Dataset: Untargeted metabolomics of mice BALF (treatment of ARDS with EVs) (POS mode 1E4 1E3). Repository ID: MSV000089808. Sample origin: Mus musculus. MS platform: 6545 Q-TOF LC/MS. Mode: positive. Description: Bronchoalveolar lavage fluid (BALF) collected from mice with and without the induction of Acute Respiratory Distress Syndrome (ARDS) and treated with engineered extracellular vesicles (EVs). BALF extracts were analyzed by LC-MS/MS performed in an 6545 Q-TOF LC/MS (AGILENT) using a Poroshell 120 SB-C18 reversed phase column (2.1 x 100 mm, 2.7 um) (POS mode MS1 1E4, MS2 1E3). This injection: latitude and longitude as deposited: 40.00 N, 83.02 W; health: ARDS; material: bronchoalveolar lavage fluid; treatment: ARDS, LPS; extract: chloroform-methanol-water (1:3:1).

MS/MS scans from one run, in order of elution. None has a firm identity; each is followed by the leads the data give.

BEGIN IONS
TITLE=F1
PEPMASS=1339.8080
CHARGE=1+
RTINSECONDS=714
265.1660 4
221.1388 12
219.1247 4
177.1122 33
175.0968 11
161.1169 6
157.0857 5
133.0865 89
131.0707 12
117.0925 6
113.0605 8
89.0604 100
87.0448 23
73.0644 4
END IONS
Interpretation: [M+H]+ of C60H122O31; a weak lead is OCCOCCOCCOCCOCCOCCOCCOCCOCCOCCOCCOCCOCCOCCOCCOCCOCCOCCOCCOCCOCCOCCOCCOCCOCCOCCOCCOCCOCCOCCO or something close to it.
Fragment ions: 73.0644: C4H9O+; 87.0448: C4H7O2+; 89.0604: C4H9O2+; 113.0605: C6H9O2+; 131.0707: C6H11O3+; 133.0865: C6H13O3+; 157.0857: C8H13O3+; 161.1169: C8H17O3+; 175.0968: C8H15O4+; 177.1122: C8H17O4+; 221.1388: C10H21O5+

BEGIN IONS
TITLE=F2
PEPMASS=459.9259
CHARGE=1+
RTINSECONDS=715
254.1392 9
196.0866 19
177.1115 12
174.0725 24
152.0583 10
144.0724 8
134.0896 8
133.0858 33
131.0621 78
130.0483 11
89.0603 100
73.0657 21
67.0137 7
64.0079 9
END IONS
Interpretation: No confident formula. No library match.

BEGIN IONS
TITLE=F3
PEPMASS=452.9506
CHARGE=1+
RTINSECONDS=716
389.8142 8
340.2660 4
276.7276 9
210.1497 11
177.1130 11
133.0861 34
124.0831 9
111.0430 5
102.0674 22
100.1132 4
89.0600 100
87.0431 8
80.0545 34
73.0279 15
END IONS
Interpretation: No confident formula. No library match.

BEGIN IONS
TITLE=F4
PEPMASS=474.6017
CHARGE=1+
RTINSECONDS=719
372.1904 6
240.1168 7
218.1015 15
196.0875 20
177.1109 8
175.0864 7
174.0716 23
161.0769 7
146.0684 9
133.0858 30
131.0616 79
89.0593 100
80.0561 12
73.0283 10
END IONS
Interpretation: No confident formula. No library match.

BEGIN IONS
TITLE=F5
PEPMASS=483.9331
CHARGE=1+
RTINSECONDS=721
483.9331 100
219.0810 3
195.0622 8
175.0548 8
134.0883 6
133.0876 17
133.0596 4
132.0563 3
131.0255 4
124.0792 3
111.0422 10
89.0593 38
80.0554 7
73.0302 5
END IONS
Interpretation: No confident formula. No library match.

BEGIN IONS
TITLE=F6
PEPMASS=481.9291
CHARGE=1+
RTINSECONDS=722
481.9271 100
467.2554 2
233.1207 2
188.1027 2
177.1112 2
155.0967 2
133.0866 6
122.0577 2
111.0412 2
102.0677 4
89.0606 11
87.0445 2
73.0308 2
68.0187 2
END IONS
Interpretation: No confident formula. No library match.

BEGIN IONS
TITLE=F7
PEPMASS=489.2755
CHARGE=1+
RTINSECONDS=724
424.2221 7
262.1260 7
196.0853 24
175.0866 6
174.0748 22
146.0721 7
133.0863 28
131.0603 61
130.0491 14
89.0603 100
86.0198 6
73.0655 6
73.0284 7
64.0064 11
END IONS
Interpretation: No confident formula. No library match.

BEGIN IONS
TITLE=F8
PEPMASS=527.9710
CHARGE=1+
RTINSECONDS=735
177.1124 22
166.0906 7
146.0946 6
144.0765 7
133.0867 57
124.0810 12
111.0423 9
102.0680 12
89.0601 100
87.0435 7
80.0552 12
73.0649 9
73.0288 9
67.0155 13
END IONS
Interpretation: No confident formula. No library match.

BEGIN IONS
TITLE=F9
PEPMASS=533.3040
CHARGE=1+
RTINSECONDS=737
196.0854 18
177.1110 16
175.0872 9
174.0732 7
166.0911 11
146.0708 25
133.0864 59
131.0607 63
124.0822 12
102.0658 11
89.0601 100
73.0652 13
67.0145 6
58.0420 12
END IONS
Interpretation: No confident formula. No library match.

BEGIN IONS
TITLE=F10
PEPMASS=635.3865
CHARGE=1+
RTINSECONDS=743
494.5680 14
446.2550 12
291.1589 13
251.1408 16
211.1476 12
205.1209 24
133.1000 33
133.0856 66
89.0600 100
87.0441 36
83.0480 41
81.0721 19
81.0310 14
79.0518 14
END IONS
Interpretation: Likely HO-PEG14-OH, OCCOCCOCCOCCOCCOCCOCCOCCOCCOCCOCCOCCOCCOCCO (C28H58O15, [M+H]+). Class: Organooxygen compounds.
Fragment ions: 83.0480: C5H7O+; 87.0441: C4H7O2+; 89.0600: C4H9O2+; 133.0856: C6H13O3+; 133.1000: C10H13+; 205.1209: C13H17O2+; 211.1476: C16H19+; 291.1589: C17H23O4+
Candidates for C28H58O15 [M+H]+, with the chance of each: HO-PEG14-OH, OCCOCCOCCOCCOCCOCCOCCOCCOCCOCCOCCOCCOCCOCCO, p=0.81; other, p=0.19

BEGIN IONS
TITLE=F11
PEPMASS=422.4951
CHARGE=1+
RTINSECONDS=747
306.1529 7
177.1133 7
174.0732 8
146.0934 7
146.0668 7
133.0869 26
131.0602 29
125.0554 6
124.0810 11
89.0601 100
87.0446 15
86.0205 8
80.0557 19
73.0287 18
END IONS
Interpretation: No confident formula. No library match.

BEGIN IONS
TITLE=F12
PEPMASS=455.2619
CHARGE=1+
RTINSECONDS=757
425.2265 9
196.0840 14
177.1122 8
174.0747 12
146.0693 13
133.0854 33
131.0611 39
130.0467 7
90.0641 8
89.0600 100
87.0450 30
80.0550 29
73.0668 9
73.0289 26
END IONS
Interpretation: No confident formula. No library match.

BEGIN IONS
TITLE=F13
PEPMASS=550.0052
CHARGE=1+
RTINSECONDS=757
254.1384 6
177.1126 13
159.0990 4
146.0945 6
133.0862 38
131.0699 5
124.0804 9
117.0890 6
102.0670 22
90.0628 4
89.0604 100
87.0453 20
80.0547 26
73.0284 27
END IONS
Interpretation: No confident formula. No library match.

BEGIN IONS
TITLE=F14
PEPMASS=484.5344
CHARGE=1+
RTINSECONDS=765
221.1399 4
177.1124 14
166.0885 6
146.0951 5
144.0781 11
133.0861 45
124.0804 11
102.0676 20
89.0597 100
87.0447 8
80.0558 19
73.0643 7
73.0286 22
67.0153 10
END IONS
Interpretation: No confident formula. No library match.

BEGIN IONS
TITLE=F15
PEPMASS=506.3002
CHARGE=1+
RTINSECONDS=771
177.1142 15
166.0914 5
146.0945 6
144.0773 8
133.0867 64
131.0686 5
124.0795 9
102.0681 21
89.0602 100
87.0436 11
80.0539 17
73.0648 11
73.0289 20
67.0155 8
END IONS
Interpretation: No confident formula. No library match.
